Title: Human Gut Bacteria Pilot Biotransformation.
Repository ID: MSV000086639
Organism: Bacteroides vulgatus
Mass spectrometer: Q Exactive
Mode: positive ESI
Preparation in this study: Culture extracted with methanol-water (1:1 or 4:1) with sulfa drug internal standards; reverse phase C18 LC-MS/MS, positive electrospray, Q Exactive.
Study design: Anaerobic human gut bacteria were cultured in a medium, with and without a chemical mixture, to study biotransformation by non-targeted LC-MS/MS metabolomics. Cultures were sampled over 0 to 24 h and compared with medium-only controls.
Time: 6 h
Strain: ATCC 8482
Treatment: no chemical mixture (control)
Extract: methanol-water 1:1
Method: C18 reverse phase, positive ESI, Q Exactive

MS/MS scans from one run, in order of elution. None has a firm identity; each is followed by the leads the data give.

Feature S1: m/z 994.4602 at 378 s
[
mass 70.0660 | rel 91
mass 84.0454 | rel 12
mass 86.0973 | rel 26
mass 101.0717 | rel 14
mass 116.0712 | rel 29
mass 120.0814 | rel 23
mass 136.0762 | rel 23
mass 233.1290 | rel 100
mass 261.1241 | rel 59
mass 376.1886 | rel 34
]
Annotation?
Small ions: 136.0762 C8H10NO+, 120.0814 C8H10N+, 116.0712 C5H10NO2+, 101.0717 C4H9N2O+, 86.0973 C5H12N+, 70.0660 C4H8N+. Often a marker: 136.0762 (tyrosine immonium), 120.0814 (phenylalanine immonium), 86.0973 (leucine or isoleucine immonium); isomers are possible.

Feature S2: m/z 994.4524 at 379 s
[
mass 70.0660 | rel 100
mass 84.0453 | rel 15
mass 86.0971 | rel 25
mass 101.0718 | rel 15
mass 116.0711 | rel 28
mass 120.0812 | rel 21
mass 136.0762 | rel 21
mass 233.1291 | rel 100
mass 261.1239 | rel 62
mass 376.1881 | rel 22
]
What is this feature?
Small ions: 136.0762 C8H10NO+, 120.0812 C8H10N+, 116.0711 C5H10NO2+, 101.0718 C4H9N2O+, 86.0971 C5H12N+, 84.0453 C4H6NO+, 70.0660 C4H8N+. Often a marker: 136.0762 (tyrosine immonium), 120.0812 (phenylalanine immonium), 86.0971 (leucine or isoleucine immonium); isomers are possible.

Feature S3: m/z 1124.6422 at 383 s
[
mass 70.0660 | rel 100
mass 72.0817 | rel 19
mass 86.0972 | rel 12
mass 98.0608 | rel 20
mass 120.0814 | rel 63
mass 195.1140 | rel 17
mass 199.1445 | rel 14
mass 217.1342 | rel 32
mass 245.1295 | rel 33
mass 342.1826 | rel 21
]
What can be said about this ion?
Small ions: 120.0814 C8H10N+, 98.0608 C5H8NO+, 86.0972 C5H12N+, 72.0817 C4H10N+, 70.0660 C4H8N+. Often a marker: 120.0814 (phenylalanine immonium), 70.0660 (proline immonium); isomers are possible.

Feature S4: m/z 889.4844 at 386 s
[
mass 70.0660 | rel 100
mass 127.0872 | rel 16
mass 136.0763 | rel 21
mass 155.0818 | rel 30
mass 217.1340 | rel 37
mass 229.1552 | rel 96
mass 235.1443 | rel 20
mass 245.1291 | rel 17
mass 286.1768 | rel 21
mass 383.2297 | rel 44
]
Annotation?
Tentatively CCC(C)C(NC(=O)C1CCCN1C(=O)CNC(=O)C1CCCN1C(=O)C(Cc1ccccc1)NC(=O)C1CCCN1C(=O)C(Cc1ccc(O)cc1)NC(=O)C(N)C(C)C)C(=O)O or a related isomer (C46H64N8O10, [M+H]+). Likely class: Carboxylic acids and derivatives. (p = 0.52).
Possible structures for C46H64N8O10 [M+H]+ (probability): CCC(C)C(NC(=O)C1CCCN1C(=O)CNC(=O)C1CCCN1C(=O)C(Cc1ccccc1)NC(=O)C1CCCN1C(=O)C(Cc1ccc(O)cc1)NC(=O)C(N)C(C)C)C(=O)O: 0.23; CCC(C)C(NC(=O)C1CCCN1C(=O)CNC(=O)C1CCCN1C(=O)C(Cc1ccccc1)NC(=O)C1CCCN1C(=O)C(NC(=O)C(N)Cc1ccc(O)cc1)C(C)C)C(=O)O (in silico): 0.03; not listed: 0.74
Peak formulas, by exact mass: 70.0660 C4H8N+; 127.0872 C6H11N2O+; 136.0763 C8H10NO+; 155.0818 C7H11N2O2+; 217.1340 C13H17N2O+; 229.1552 C11H21N2O3+; 235.1443 C13H19N2O2+; 245.1291 C14H17N2O2+; 286.1768 C13H24N3O4+

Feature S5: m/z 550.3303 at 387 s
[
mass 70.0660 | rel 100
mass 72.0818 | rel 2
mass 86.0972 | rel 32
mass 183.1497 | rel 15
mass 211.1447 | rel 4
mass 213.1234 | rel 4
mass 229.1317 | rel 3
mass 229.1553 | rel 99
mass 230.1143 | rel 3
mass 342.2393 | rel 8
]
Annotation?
Small ions: 86.0972 C5H12N+, 70.0660 C4H8N+. Often a marker: 86.0972 (leucine or isoleucine immonium), 70.0660 (proline immonium); isomers are possible.

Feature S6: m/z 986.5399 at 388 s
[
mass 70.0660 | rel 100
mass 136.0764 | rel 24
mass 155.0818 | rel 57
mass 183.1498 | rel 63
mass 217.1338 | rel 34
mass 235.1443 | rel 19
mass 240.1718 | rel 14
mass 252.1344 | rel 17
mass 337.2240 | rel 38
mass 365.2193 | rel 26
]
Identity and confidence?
Tentatively CCC(C)C(NC(=O)C1CCCN1C(=O)CNC(=O)C1CCCN1C(=O)C(Cc1ccccc1)NC(=O)C1CCCN1C(=O)C(Cc1ccc(O)cc1)NC(=O)C(N)C(C)C)C(=O)N1CCCC1C(=O)O or a related isomer (C51H71N9O11, [M+H]+). (p = 0.52).
Possible structures for C51H71N9O11 [M+H]+ (probability): CCC(C)C(NC(=O)C1CCCN1C(=O)CNC(=O)C1CCCN1C(=O)C(Cc1ccccc1)NC(=O)C1CCCN1C(=O)C(Cc1ccc(O)cc1)NC(=O)C(N)C(C)C)C(=O)N1CCCC1C(=O)O: 0.35; not listed: 0.65
Peak formulas, by exact mass: 70.0660 C4H8N+; 136.0764 C8H10NO+; 155.0818 C7H11N2O2+; 183.1498 C10H19N2O+; 217.1338 C13H17N2O+; 235.1443 C13H19N2O2+; 240.1718 C12H22N3O2+; 252.1344 C12H18N3O3+

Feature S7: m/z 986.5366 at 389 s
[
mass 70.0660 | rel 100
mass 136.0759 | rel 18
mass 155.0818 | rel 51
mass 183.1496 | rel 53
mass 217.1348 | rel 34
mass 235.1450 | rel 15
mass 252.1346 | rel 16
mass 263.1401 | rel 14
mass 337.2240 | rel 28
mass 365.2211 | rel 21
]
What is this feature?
Tentatively CCC(C)C(NC(=O)C1CCCN1C(=O)CNC(=O)C1CCCN1C(=O)C(Cc1ccccc1)NC(=O)C1CCCN1C(=O)C(Cc1ccc(O)cc1)NC(=O)C(N)C(C)C)C(=O)N1CCCC1C(=O)O or a related isomer (C51H71N9O11, [M+H]+). (p = 0.52).
Possible structures for C51H71N9O11 [M+H]+ (probability): CCC(C)C(NC(=O)C1CCCN1C(=O)CNC(=O)C1CCCN1C(=O)C(Cc1ccccc1)NC(=O)C1CCCN1C(=O)C(Cc1ccc(O)cc1)NC(=O)C(N)C(C)C)C(=O)N1CCCC1C(=O)O: 0.35; not listed: 0.65
Peak formulas, by exact mass: 70.0660 C4H8N+; 136.0759 C8H10NO+; 155.0818 C7H11N2O2+; 183.1496 C10H19N2O+; 217.1348 C13H17N2O+; 235.1450 C13H19N2O2+; 252.1346 C12H18N3O3+; 263.1401 C14H19N2O3+

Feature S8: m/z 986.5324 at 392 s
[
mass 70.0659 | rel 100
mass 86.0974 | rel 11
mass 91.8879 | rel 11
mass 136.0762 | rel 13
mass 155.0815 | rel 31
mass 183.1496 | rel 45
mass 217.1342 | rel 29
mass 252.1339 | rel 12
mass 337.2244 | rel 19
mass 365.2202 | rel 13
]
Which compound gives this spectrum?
Tentatively CCC(C)C(NC(=O)C1CCCN1C(=O)CNC(=O)C1CCCN1C(=O)C(Cc1ccccc1)NC(=O)C1CCCN1C(=O)C(Cc1ccc(O)cc1)NC(=O)C(N)C(C)C)C(=O)N1CCCC1C(=O)O or a related isomer (C51H71N9O11, [M+H]+). (p = 0.52).
Possible structures for C51H71N9O11 [M+H]+ (probability): CCC(C)C(NC(=O)C1CCCN1C(=O)CNC(=O)C1CCCN1C(=O)C(Cc1ccccc1)NC(=O)C1CCCN1C(=O)C(Cc1ccc(O)cc1)NC(=O)C(N)C(C)C)C(=O)N1CCCC1C(=O)O: 0.35; not listed: 0.65
Peak formulas, by exact mass: 70.0659 C4H8N+; 86.0974 C5H12N+; 136.0762 C8H10NO+; 155.0815 C7H11N2O2+; 183.1496 C10H19N2O+; 217.1342 C13H17N2O+; 252.1339 C10H16N6O2+•

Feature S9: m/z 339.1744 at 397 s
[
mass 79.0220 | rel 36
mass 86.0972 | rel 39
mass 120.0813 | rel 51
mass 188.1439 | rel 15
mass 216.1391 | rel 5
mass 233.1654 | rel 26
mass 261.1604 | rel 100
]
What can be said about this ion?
Formula candidates: C17H27N2O3S+ (100% of fragment height). The first would be C17H26N2O3S as [M+H]+. Assuming C17H27N2O3S+: fragments: 261.1604 C15H21N2O2+, 233.1654 C14H21N2O+, 216.1391 C14H18NO+, 188.1439 C13H18N+, 120.0813 C8H10N+, 86.0972 C5H12N+, 79.0220 C2H7OS+.

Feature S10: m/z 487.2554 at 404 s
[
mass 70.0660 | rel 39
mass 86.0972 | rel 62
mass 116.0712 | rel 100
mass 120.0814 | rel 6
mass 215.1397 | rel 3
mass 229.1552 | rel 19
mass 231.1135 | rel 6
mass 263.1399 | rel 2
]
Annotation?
Best ion formula, uncertain: C25H35N4O6+. (p = 0.66).
Possible structures for C25H34N4O6 [M+H]+ (probability): CC(C)CC(NC(=O)C(Cc1ccccc1)NC(=O)C1CCC(=O)N1)C(=O)N1CCCC1C(=O)O (in silico): 0.14; not listed: 0.86
Peak formulas, by exact mass: 70.0660 C4H8N+; 86.0972 C5H12N+; 116.0712 C5H10NO2+; 120.0814 C8H10N+; 229.1552 C11H21N2O3+; 231.1135 C13H15N2O2+

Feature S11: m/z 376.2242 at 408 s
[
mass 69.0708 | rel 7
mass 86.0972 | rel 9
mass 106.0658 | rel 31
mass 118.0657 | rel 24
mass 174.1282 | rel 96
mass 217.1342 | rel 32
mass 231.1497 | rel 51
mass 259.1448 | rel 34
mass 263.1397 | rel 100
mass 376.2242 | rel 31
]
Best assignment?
Best ion formula, uncertain: C20H30N3O4+. Likely class: Carboxylic acids and derivatives. (p = 0.88).
Peak formulas, by exact mass: 69.0708 C5H9+; 86.0972 C5H12N+; 106.0658 C7H8N+; 118.0657 C8H8N+; 174.1282 C12H16N+; 217.1342 C13H17N2O+ (C7H13NO3 lost); 231.1497 C14H19N2O+ (C6H11NO3 lost); 259.1448 C15H19N2O2+ (C5H11NO2 lost); 263.1397 C14H19N2O3+ (C6H11NO lost); 376.2242 C20H30N3O4+ precursor

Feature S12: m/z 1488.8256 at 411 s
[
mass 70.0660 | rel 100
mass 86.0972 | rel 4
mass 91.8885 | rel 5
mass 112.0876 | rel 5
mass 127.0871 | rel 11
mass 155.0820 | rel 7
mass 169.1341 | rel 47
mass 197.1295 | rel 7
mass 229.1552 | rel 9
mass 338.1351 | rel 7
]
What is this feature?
Small ions: 169.1341 C9H17N2O+, 155.0820 C7H11N2O2+, 127.0871 C6H11N2O+, 70.0660 C4H8N+. Often a marker: 70.0660 (proline immonium); isomers are possible.

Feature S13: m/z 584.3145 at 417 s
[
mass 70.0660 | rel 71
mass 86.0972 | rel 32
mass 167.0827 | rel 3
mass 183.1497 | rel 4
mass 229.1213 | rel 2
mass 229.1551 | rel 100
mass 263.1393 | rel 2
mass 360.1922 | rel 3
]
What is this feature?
Small ions: 86.0972 C5H12N+, 70.0660 C4H8N+. Often a marker: 86.0972 (leucine or isoleucine immonium), 70.0660 (proline immonium); isomers are possible.

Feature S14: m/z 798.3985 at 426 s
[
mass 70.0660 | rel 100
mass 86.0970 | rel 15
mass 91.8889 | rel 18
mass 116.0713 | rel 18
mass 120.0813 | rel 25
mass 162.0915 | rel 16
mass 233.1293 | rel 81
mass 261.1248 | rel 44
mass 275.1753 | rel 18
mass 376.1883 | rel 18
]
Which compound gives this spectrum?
Best ion formula, uncertain: C40H56N5O12+. (p = 0.58).
Peak formulas, by exact mass: 70.0660 C4H8N+; 86.0970 C5H12N+; 116.0713 C5H10NO2+; 120.0813 C8H10N+; 162.0915 C10H12NO+; 233.1293 C13H17N2O2+; 261.1248 C14H17N2O3+; 376.1883 C19H26N3O5+

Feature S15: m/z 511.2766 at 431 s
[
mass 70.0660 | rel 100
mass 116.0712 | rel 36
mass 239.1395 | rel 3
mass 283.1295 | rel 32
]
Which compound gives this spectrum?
Ion C24H39N4O8+, likely [M+H]+ of C24H38N4O8; structure open. This scan alone may not settle the call. (p = 0.83).
Peak formulas, by exact mass: 70.0660 C4H8N+; 116.0712 C5H10NO2+; 283.1295 C13H19N2O5+

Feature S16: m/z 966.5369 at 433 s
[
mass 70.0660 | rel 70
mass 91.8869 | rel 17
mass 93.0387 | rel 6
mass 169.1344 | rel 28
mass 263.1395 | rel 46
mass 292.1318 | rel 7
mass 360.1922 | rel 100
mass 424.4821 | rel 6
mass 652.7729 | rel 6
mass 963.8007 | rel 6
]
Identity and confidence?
Ion C48H72N9O12+, likely [M+H]+ of C48H71N9O12; structure open. This scan alone may not settle the call. (p = 0.70).
Peak formulas, by exact mass: 70.0660 C4H8N+; 169.1344 C9H17N2O+; 263.1395 C14H19N2O3+; 292.1318 C15H14N7+; 360.1922 C19H26N3O4+

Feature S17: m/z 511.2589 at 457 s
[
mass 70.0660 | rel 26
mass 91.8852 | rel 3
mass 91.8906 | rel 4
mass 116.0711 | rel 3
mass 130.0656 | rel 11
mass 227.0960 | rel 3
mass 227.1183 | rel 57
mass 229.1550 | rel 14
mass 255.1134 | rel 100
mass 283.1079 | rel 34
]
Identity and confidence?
Ion C27H35N4O6+, likely [M+H]+ of C27H34N4O6; structure open. This scan alone may not settle the call. (p = 0.78).
Peak formulas, by exact mass: 70.0660 C4H8N+; 130.0656 C9H8N+; 227.1183 C14H15N2O+; 229.1550 C11H21N2O3+; 255.1134 C15H15N2O2+; 283.1079 C16H15N2O3+

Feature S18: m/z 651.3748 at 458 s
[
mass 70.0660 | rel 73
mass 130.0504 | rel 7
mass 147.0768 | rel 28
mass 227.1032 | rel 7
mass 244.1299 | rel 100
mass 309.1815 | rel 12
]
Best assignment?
Best ion formula, uncertain: C31H51N6O9+. (p = 0.77).
Peak formulas, by exact mass: 70.0660 C4H8N+; 130.0504 C5H8NO3+; 147.0768 C5H11N2O3+; 227.1032 C10H15N2O4+; 244.1299 C10H18N3O4+; 309.1815 C16H25N2O4+

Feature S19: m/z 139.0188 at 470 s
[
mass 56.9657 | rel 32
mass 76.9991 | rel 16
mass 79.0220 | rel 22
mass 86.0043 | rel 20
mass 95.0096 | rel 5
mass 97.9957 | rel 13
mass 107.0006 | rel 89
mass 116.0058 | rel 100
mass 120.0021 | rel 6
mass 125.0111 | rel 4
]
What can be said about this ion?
Likely calcium adduct ion: CaC4H7N2O+. This scan alone may not settle the call. (p = 0.91)

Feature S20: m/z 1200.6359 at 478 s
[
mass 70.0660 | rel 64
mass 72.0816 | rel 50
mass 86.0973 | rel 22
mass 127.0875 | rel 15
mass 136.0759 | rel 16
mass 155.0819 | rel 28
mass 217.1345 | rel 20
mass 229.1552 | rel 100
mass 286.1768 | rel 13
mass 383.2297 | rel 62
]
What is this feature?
Small ions: 155.0819 C7H11N2O2+, 127.0875 C6H11N2O+, 86.0973 C5H12N+, 72.0816 C4H10N+, 70.0660 C4H8N+. Often a marker: 86.0973 (leucine or isoleucine immonium), 70.0660 (proline immonium); isomers are possible.

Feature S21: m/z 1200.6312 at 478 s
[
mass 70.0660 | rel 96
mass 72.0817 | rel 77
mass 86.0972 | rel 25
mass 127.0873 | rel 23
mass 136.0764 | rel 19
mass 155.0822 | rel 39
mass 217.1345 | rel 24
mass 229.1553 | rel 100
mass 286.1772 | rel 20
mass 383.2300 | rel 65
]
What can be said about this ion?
Small ions: 155.0822 C7H11N2O2+, 136.0764 C8H10NO+, 127.0873 C6H11N2O+, 86.0972 C5H12N+, 72.0817 C4H10N+, 70.0660 C4H8N+. Often a marker: 136.0764 (tyrosine immonium), 86.0972 (leucine or isoleucine immonium), 70.0660 (proline immonium); isomers are possible.

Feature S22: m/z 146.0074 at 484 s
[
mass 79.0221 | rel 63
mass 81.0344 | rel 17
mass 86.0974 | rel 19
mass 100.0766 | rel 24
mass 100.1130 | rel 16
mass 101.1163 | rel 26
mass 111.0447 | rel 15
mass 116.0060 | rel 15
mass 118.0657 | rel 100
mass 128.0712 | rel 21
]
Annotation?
No confident match or formula.

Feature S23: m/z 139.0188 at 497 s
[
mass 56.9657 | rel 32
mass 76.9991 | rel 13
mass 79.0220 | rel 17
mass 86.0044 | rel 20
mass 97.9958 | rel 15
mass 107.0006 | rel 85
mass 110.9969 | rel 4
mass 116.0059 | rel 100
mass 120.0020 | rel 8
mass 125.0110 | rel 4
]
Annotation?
Likely calcium adduct ion: CaC4H7N2O+. This scan alone may not settle the call. (p = 0.91)

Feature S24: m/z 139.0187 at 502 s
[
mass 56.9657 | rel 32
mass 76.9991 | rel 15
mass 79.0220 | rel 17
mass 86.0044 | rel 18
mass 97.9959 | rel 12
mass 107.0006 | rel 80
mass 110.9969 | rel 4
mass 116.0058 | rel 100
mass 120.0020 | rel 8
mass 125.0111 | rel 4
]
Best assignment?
Likely calcium adduct ion: CaC4H7N2O+. This scan alone may not settle the call. (p = 0.91)

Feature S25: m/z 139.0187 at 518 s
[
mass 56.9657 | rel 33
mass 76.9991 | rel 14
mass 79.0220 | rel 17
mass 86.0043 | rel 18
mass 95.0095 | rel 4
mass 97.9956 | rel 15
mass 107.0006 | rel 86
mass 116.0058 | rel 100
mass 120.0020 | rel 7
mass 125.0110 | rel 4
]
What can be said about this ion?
Likely calcium adduct ion: CaC4H7N2O+. This scan alone may not settle the call. (p = 0.91)

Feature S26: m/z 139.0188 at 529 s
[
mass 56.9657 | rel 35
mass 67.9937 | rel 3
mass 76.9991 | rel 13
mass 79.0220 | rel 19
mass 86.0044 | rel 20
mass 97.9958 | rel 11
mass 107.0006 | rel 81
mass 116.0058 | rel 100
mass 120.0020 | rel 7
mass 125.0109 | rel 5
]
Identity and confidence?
Likely calcium adduct ion: CaC4H7N2O+. This scan alone may not settle the call. (p = 0.90)

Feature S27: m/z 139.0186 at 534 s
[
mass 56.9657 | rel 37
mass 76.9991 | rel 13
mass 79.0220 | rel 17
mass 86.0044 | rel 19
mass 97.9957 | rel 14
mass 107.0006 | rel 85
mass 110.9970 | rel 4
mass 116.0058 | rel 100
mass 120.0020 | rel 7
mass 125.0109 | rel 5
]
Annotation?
Likely calcium adduct ion: CaC4H7N2O+. This scan alone may not settle the call. (p = 0.91)

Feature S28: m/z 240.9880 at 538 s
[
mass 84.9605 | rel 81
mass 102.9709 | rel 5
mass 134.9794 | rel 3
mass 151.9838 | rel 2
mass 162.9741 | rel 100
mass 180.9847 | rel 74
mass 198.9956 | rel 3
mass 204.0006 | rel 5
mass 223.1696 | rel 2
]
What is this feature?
Reads as inorganic or metal-containing ion. (p = 0.80)

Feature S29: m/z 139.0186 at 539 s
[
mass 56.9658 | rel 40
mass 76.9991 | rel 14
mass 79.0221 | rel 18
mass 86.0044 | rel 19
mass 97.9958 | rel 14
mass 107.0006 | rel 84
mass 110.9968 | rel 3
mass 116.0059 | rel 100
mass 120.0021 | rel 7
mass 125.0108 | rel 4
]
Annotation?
Likely calcium adduct ion: CaC4H7N2O+. This scan alone may not settle the call. (p = 0.91)

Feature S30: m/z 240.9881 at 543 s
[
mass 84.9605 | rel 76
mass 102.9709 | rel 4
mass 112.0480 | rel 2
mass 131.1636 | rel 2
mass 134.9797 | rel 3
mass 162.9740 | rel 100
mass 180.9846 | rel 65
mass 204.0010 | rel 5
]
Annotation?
Reads as inorganic or metal-containing ion. (p = 0.80)

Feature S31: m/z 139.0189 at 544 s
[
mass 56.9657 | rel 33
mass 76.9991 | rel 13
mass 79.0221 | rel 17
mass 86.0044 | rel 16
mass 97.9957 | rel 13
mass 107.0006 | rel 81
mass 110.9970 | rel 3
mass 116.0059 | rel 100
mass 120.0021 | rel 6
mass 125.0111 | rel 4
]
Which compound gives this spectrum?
Likely calcium adduct ion: CaC4H7N2O+. This scan alone may not settle the call. (p = 0.87)

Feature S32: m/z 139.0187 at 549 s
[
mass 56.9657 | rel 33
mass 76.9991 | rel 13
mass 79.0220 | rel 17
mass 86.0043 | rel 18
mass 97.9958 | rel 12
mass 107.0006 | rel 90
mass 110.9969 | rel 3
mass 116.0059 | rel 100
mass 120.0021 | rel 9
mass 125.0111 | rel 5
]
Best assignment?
Likely calcium adduct ion: CaC4H7N2O+. This scan alone may not settle the call. (p = 0.91)

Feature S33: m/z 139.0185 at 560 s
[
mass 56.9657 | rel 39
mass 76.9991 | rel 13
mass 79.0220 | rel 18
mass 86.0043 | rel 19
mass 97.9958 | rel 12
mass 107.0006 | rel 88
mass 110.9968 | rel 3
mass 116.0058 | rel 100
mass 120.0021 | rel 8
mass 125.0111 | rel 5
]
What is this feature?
Likely calcium adduct ion: CaC4H7N2O+. This scan alone may not settle the call. (p = 0.91)

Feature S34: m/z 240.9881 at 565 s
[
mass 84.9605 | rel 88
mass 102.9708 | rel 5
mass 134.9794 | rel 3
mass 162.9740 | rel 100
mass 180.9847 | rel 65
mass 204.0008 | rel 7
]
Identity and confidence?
Reads as inorganic or metal-containing ion. (p = 0.80)
